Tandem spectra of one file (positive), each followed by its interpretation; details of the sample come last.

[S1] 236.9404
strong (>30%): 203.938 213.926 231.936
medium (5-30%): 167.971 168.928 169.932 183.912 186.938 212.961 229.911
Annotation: Reads as inorganic or metal-containing ion. This scan alone may not settle the call. Observed at 636 s.

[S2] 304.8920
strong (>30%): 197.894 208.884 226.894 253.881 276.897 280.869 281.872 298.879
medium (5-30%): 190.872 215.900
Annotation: Reads as inorganic or metal-containing ion. Observed at 637 s.

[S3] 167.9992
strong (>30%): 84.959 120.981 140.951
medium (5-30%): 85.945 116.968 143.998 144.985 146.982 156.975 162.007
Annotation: Reads as inorganic or metal-containing ion. This scan alone may not settle the call. Observed at 637 s.

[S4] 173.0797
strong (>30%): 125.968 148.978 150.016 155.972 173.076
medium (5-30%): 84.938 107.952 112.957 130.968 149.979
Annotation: Tentative composition C6H14NaO4+. Another ion of the same compound would help confirm this. Much of the strong signal is not assigned to this ion. Observed at 639 s.

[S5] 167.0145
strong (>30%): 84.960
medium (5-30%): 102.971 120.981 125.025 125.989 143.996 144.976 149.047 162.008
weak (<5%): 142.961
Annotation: Reads as inorganic or metal-containing ion. Observed at 643 s.

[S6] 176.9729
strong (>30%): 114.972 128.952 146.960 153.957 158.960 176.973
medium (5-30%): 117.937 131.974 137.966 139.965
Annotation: Reads as inorganic or metal-containing ion. Observed at 645 s.

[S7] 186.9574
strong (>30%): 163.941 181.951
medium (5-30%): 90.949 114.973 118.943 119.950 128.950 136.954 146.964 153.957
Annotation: Reads as inorganic or metal-containing ion. Observed at 646 s.

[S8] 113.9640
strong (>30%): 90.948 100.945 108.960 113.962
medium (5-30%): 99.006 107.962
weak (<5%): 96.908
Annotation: Probably not a sample metabolite as such: iron adduct ion, FeC2H4NO+. Observed at 647 s.

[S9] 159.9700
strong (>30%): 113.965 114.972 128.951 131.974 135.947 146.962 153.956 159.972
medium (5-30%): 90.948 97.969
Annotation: Reads as inorganic or metal-containing ion. Observed at 651 s.

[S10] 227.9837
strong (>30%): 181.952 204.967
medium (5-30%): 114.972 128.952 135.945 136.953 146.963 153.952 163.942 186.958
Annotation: Reads as inorganic or metal-containing ion. Observed at 655 s.

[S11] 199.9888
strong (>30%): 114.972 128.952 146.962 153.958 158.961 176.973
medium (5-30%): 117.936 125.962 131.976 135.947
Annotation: Reads as inorganic or metal-containing ion. Observed at 656 s.

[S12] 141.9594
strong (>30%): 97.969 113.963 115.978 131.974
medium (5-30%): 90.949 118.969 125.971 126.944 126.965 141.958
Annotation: Reads as inorganic or metal-containing ion. Observed at 656 s.

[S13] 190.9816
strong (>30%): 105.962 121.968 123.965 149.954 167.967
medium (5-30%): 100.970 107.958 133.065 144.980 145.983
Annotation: Reads as inorganic or metal-containing ion. Observed at 658 s.

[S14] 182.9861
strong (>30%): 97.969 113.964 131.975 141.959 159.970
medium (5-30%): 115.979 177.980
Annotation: Reads as inorganic or metal-containing ion. Observed at 662 s.

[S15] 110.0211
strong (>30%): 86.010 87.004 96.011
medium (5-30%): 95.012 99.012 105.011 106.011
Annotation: Probably not a sample metabolite as such: magnesium adduct ion, MgC2H4N3O+. This scan alone may not settle the call. Observed at 662 s.

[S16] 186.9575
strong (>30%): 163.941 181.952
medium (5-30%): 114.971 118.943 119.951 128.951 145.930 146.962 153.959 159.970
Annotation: Reads as inorganic or metal-containing ion. Observed at 667 s.

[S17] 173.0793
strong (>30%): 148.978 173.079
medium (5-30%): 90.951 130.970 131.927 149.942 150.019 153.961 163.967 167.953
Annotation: Reads as inorganic or metal-containing ion. This scan alone may not settle the call. Observed at 670 s.

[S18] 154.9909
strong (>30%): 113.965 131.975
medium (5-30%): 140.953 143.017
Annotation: Reads as inorganic or metal-containing ion. This scan alone may not settle the call. Observed at 670 s.

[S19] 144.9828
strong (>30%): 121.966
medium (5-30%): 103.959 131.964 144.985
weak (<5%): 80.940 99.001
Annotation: Reads as inorganic or metal-containing ion. Observed at 673 s.

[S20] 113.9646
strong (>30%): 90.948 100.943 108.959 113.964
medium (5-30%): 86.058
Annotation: Probably not a sample metabolite as such: iron adduct ion, FeC2H4NO+. Observed at 682 s.

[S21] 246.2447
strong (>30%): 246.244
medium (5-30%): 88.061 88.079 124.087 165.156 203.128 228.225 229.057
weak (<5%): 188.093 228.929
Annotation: Tentative composition C14H32NO2+. This scan alone may not settle the call. Observed at 693 s.

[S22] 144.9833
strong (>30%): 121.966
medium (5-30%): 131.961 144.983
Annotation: Tentative composition C5H2N2NaS+. This scan alone may not settle the call. Much of the strong signal is not assigned to this ion. Observed at 697 s.

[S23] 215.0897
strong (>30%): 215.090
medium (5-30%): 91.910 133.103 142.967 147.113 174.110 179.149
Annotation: [M+H]+ of C14H14S; best candidate, uncertain: Dibenzyl sulfide, c1ccc(CSCc2ccccc2)cc1. Observed at 703 s.

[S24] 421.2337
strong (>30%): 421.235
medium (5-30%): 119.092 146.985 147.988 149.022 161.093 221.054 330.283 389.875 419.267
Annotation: Tentative composition C18H39NaO7P+. Observed at 703 s.

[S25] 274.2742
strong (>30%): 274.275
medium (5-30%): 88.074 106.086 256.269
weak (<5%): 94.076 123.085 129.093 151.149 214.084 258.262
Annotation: The ion is C16H36NO2+. Observed at 705 s.

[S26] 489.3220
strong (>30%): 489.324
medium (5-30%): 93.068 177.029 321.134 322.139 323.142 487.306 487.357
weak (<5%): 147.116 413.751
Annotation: No confident match or formula. Observed at 707 s.

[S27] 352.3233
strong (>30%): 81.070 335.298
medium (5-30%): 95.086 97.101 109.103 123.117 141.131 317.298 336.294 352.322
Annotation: Tentative composition C22H42NO2+. Observed at 713 s.
Peak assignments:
  m/z 352.322 precursor
  m/z 336.294 C21H38NO2+ (CH4 lost)
  m/z 335.298 C22H39O2+ (NH3 lost)
  m/z 123.117 C9H15+
  m/z 109.103 C8H13+
  m/z 97.101 C7H13+
  m/z 95.086 C7H11+
  m/z 81.070 C6H9+

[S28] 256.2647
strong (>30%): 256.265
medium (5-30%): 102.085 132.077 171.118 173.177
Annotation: Tentative composition C16H34NO+. This scan alone may not settle the call. Observed at 719 s.

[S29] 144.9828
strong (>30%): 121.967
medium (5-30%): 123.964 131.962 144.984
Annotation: Reads as inorganic or metal-containing ion. Observed at 728 s.

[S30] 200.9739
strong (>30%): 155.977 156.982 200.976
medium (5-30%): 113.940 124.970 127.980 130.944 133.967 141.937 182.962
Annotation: Mass differences fit H2O to 182.962. Formula candidates: C4H6KN2O3S+, score 0.20. Observed at 735 s.

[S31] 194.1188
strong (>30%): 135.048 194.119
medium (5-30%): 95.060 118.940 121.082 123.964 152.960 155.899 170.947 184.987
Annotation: The ion is C11H16NO2+. This scan alone may not settle the call. Observed at 745 s.

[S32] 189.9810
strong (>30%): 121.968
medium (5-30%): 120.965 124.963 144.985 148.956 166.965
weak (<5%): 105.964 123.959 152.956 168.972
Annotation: Reads as inorganic or metal-containing ion. This scan alone may not settle the call. Observed at 754 s.

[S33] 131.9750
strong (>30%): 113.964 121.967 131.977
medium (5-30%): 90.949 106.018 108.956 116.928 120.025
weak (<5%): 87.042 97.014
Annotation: Reads as inorganic or metal-containing ion. Observed at 757 s.

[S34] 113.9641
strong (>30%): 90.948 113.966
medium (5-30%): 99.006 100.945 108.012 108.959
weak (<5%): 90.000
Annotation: Reads as inorganic or metal-containing ion. Observed at 758 s.

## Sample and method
Organism or sample type: Homo sapiens
Instrument: maXis
Material: feces (swab extract)
Extract: 90% ethanol
Dataset: AMG 500 09202016
Accession: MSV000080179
